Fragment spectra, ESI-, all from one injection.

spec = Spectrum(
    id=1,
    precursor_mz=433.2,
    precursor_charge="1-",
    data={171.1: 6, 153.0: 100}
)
Tentatively the lipid LPA 18:2 (C21H39O7P, [M-H]-). Estimated probability 0.62. Eluted at 32.3 min. Collision energy 35.

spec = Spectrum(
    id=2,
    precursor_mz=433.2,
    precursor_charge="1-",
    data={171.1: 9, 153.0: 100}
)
Tentatively the lipid LPA 18:2 (C21H39O7P, [M-H]-). This scan alone may not settle the call. Estimated probability 0.67. Eluted at 32.4 min. Collision energy 35.

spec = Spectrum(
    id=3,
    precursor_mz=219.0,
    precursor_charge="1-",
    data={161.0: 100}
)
Best ion formula, uncertain: C8H5Cl2O3-. Eluted at 32.4 min. Collision energy 35.

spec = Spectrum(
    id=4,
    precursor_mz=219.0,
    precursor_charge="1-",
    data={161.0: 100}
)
Tentatively 2,4-Dichlorophenoxyacetic acid, O=C(O)COc1ccc(Cl)cc1Cl (C8H6Cl2O3, [M-H]-). Likely class: Benzene and substituted derivatives. This scan alone may not settle the call. Estimated probability 0.61. Eluted at 32.4 min. Collision energy 35.
Structure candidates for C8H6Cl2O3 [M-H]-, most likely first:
- 2,4-Dichlorophenoxyacetic acid, O=C(O)COc1ccc(Cl)cc1Cl: 61%
- 3,4-dichlorophenoxyacetic acid, O=C(O)COc1ccc(Cl)c(Cl)c1: 4%
- none of these: 35%

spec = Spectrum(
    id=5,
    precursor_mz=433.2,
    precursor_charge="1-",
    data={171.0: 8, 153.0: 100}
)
Best ion formula, uncertain: C21H38O7P-. This scan alone may not settle the call. Eluted at 32.3 min. Collision energy 35.

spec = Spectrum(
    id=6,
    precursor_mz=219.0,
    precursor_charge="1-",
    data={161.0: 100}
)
The ion is C8H5Cl2O3-. This scan alone may not settle the call. Eluted at 32.4 min. Collision energy 35.

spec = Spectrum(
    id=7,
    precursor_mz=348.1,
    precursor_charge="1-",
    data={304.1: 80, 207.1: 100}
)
Tentatively Ampicillin, CC1(C)SC2C(NC(=O)C(N)c3ccccc3)C(=O)N2C1C(=O)O or a related isomer (C16H19N3O4S, [M-H]-). This scan alone may not settle the call. Estimated probability 0.68. Eluted at 32.3 min. Collision energy 35.
Structure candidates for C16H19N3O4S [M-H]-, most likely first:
- Ampicillin, CC1(C)SC2C(NC(=O)C(N)c3ccccc3)C(=O)N2C1C(=O)O: 68%
- Penicillin T, CC1(C)SC2C(NC(=O)Cc3ccc(N)cc3)C(=O)N2C1C(=O)O: 3%
- none of these: 29%

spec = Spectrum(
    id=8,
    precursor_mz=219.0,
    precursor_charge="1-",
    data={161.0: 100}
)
Best ion formula, uncertain: C8H5Cl2O3-. This scan alone may not settle the call. Eluted at 32.3 min. Collision energy 35.

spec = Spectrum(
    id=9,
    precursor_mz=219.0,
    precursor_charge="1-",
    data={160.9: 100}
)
The ion is C8H5Cl2O3-. This scan alone may not settle the call. Eluted at 32.3 min. Collision energy 35.

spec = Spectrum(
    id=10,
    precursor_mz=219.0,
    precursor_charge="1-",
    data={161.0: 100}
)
Best ion formula, uncertain: C8H5Cl2O3-. Eluted at 32.3 min. Collision energy 35.

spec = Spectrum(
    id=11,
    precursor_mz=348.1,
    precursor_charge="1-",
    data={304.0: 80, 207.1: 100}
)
Tentatively Ampicillin, CC1(C)SC2C(NC(=O)C(N)c3ccccc3)C(=O)N2C1C(=O)O or a related isomer (C16H19N3O4S, [M-H]-). This scan alone may not settle the call. Estimated probability 0.68. Eluted at 32.3 min. Collision energy 35.
Structure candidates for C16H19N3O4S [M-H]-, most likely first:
- Ampicillin, CC1(C)SC2C(NC(=O)C(N)c3ccccc3)C(=O)N2C1C(=O)O: 68%
- Penicillin T, CC1(C)SC2C(NC(=O)Cc3ccc(N)cc3)C(=O)N2C1C(=O)O: 3%
- none of these: 29%

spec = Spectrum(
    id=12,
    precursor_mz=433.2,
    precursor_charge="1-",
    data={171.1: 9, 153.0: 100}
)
Likely the lipid LPA 18:2 (C21H39O7P, [M-H]-). Estimated probability 0.72. Eluted at 32.4 min. Collision energy 35.

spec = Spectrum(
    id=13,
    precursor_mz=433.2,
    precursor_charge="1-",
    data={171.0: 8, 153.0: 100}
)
Best ion formula, uncertain: C21H38O7P-. This scan alone may not settle the call. Eluted at 32.4 min. Collision energy 35.

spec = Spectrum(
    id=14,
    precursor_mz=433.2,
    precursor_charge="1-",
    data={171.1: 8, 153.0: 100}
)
Best ion formula, uncertain: C21H38O7P-. This scan alone may not settle the call. Eluted at 32.3 min. Collision energy 35.

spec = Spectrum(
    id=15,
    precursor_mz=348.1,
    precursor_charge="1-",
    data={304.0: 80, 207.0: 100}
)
Tentatively Ampicillin, CC1(C)SC2C(NC(=O)C(N)c3ccccc3)C(=O)N2C1C(=O)O or a related isomer (C16H19N3O4S, [M-H]-). This scan alone may not settle the call. Estimated probability 0.68. Eluted at 32.4 min. Collision energy 35.
Structure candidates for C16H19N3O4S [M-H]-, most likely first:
- Ampicillin, CC1(C)SC2C(NC(=O)C(N)c3ccccc3)C(=O)N2C1C(=O)O: 68%
- Penicillin T, CC1(C)SC2C(NC(=O)Cc3ccc(N)cc3)C(=O)N2C1C(=O)O: 3%
- none of these: 29%

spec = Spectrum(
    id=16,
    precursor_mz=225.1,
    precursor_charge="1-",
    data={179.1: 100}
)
Best ion formula, uncertain: C7H13O8-. Eluted at 32.4 min. Collision energy 35.

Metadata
Listed for the study as a whole: Jatropha curcas, blank sample
Instrument: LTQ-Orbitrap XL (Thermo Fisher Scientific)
Sample metadata: isolate: KDRI2022_SE15_JC0004; dev stage: stage 4; tissue: fruit; organism: Jatropha curcas
Study: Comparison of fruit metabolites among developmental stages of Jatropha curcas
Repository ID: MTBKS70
